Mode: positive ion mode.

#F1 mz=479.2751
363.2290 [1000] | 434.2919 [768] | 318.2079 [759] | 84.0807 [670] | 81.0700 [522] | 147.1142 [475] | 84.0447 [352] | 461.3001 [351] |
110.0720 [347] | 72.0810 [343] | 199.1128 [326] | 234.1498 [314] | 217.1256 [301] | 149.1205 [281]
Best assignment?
Best ion formula, uncertain: C25H39N2O7+. A better scan would help confirm this. The spectrum may be mixed. It comes off at 7.4 min. CE 32.
Peak formulas, by exact mass: 363.2290 C20H31N2O4+ (C5H8O3 lost); 234.1498 C14H20NO2+; 199.1128 C14H15O+; 149.1205 C10H15N+•; 84.0807 C5H10N+; 84.0447 C4H6NO+; 81.0700 C6H9+; 72.0810 C4H10N+

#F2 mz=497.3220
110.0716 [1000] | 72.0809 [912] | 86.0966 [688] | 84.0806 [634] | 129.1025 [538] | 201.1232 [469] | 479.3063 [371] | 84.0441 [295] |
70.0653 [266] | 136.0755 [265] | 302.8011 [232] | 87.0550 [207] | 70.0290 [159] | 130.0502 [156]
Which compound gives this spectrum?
Best ion formula, uncertain: C26H45N2O7+. This ion alone may not settle the call. The spectrum may be mixed. It comes off at 7.4 min. CE 32.
Peak formulas, by exact mass: 201.1232 C9H17N2O3+; 136.0755 C8H10NO+; 130.0502 C5H8NO3+; 129.1025 C6H13N2O+; 87.0550 C3H7N2O+; 86.0966 C5H12N+; 84.0806 C5H10N+; 84.0441 C4H6NO+; 72.0809 C4H10N+; 70.0653 C4H8N+; 70.0290 C3H4NO+

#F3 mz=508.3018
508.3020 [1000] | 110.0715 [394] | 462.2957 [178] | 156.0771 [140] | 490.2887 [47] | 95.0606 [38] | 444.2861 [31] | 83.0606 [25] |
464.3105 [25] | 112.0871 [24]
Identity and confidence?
Best ion formula, uncertain: C26H42N3O7+. It comes off at 7.4 min. CE 32.
Peak formulas, by exact mass: 508.3020 C26H42N3O7+ precursor; 464.3105 C25H42N3O5+ (CO2 lost); 462.2957 C25H40N3O5+ (CH2O2 lost); 444.2861 C25H38N3O4+ (CH2O2 + H2O lost); 156.0771 C6H10N3O2+; 112.0871 C5H10N3+; 110.0715 C5H8N3+; 95.0606 C5H7N2+; 83.0606 C4H7N2+

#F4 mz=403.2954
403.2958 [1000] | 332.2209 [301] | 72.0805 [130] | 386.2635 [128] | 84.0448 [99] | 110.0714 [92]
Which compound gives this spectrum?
Best ion formula, uncertain: C24H39N2O3+. A better scan would help confirm this. It comes off at 7.4 min. CE 32.

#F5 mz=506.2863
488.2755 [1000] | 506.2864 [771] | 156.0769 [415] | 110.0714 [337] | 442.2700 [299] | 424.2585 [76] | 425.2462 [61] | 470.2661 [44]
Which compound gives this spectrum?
Ion C26H40N3O7+, likely [M+H]+ of C26H39N3O7; structure open. It comes off at 7.4 min. CE 32.
Peak formulas, by exact mass: 506.2864 C26H40N3O7+ precursor; 488.2755 C26H38N3O6+ (H2O lost); 470.2661 C26H36N3O5+ (2 H2O lost); 442.2700 C25H36N3O4+ (CH2O2 + H2O lost); 424.2585 C25H34N3O3+ (CH6O4 lost); 156.0769 C6H10N3O2+; 110.0714 C5H8N3+

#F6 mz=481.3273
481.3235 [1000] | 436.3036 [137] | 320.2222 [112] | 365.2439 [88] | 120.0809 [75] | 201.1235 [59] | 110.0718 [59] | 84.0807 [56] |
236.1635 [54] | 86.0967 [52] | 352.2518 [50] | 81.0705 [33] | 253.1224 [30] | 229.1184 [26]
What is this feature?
By mass alone: 120.0809 C8H10N+, 86.0967 C5H12N+, 84.0807 C5H10N+, 81.0705 C6H9+. The spectrum may be mixed. It comes off at 7.4 min. CE 32.

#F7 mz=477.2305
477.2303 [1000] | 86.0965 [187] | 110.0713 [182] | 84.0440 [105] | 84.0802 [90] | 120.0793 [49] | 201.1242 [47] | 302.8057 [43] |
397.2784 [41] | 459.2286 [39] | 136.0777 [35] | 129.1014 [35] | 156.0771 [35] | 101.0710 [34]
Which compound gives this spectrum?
By mass alone: 156.0771 C6H10N3O2+, 110.0713 C5H8N3+, 101.0710 C4H9N2O+, 86.0965 C5H12N+, 84.0802 C5H10N+, 84.0440 C4H6NO+. It comes off at 7.4 min. CE 32.

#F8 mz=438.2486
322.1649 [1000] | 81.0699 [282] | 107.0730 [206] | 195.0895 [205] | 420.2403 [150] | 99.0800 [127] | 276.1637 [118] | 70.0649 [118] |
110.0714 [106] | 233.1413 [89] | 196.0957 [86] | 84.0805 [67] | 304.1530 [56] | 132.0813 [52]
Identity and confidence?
By mass alone: 132.0813 C9H10N+, 110.0714 C5H8N3+, 84.0805 C5H10N+, 81.0699 C6H9+, 70.0649 C4H8N+. The spectrum may be mixed. It comes off at 7.4 min. CE 32.

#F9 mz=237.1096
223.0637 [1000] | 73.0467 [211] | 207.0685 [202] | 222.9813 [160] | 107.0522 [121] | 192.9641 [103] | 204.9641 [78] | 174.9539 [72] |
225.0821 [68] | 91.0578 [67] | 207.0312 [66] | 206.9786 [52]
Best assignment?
Likely siloxane background ion. The spectrum may be mixed. It comes off at 7.4 min. CE 32.

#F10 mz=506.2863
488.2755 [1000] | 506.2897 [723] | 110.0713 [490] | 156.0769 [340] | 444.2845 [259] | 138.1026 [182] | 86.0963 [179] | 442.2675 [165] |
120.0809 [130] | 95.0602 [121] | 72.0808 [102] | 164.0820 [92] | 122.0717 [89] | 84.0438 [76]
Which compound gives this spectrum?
Neutral losses: H2O to 488.2755. Tentative formulas, best first: C26H40N3O7+ (84% of fragment height). The first would be C26H39N3O7 as [M+H]+. If C26H40N3O7+: fragments: 488.2755 C26H38N3O6+, 444.2845 C25H38N3O4+, 164.0820 C8H10N3O+, 156.0769 C6H10N3O2+, 138.1026 C7H12N3+, 122.0717 C6H8N3+, 120.0809 C8H10N+, 110.0713 C5H8N3+, 95.0602 C5H7N2+, 86.0963 C5H12N+, 84.0438 C4H6NO+, 72.0808 C4H10N+. It comes off at 7.5 min. CE 32.

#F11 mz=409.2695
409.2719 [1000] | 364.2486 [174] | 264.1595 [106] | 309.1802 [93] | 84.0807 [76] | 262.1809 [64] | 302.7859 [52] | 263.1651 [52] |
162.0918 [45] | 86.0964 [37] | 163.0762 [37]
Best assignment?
Best ion formula, uncertain: C22H37N2O5+. It comes off at 7.5 min. CE 32.
Peak formulas, by exact mass: 409.2719 C22H37N2O5+ precursor; 364.2486 C21H34NO4+ (CH3NO lost); 309.1802 C16H25N2O4+ (C6H12O lost); 264.1595 C15H22NO3+ (C7H15NO2 lost); 263.1651 C16H23O3+ (C6H14N2O2 lost); 262.1809 C16H24NO2+ (C6H13NO3 lost); 163.0762 C10H11O2+; 162.0918 C10H12NO+; 86.0964 C5H12N+; 84.0807 C5H10N+

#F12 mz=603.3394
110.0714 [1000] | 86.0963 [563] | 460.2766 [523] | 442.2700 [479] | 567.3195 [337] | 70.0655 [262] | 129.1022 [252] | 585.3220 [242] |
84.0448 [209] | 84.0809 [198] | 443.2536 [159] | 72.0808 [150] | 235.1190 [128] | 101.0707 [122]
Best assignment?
Neutral losses: 2 H2O to 567.3195. By mass alone: 129.1022 C6H13N2O+, 110.0714 C5H8N3+, 101.0707 C4H9N2O+, 86.0963 C5H12N+, 84.0809 C5H10N+, 84.0448 C4H6NO+, 72.0808 C4H10N+, 70.0655 C4H8N+. Tentative formulas, best first: C31H47N4O8+ (91% of fragment height). The spectrum may be mixed. It comes off at 7.5 min. CE 32.

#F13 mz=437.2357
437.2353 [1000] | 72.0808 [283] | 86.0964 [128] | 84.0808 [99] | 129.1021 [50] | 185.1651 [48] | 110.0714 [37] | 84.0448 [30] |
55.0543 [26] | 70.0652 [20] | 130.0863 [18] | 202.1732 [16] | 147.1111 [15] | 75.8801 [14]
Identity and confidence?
By mass alone: 130.0863 C6H12NO2+, 129.1021 C6H13N2O+, 110.0714 C5H8N3+, 86.0964 C5H12N+, 84.0808 C5H10N+, 84.0448 C4H6NO+, 72.0808 C4H10N+, 70.0652 C4H8N+, 55.0543 C4H7+. The spectrum may be mixed. It comes off at 7.5 min. CE 32.

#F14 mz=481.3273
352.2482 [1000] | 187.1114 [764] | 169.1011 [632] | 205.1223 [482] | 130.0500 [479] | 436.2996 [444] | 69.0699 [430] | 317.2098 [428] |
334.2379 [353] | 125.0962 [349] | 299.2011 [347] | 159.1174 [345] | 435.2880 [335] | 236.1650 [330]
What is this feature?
The ion is C26H45N2O6+. A better scan would help confirm this. The spectrum may be mixed. It comes off at 7.5 min. CE 32.
Peak formulas, by exact mass: 352.2482 C20H34NO4+ (C6H11NO2 lost); 334.2379 C20H32NO3+ (C6H13NO3 lost); 236.1650 C14H22NO2+; 205.1223 C13H17O2+; 187.1114 C13H15O+; 169.1011 C13H13+; 159.1174 C12H15+; 130.0500 C5H8NO3+; 125.0962 C8H13O+; 69.0699 C5H9+

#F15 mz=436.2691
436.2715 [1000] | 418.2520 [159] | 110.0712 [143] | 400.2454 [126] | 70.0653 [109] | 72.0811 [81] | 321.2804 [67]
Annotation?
The ion is C24H38NO6+. A better scan would help confirm this. It comes off at 7.5 min. CE 32.

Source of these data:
Mass spectrometer: Thermo Q Exactive HF-X Orbitrap
Run type: pooled QC
This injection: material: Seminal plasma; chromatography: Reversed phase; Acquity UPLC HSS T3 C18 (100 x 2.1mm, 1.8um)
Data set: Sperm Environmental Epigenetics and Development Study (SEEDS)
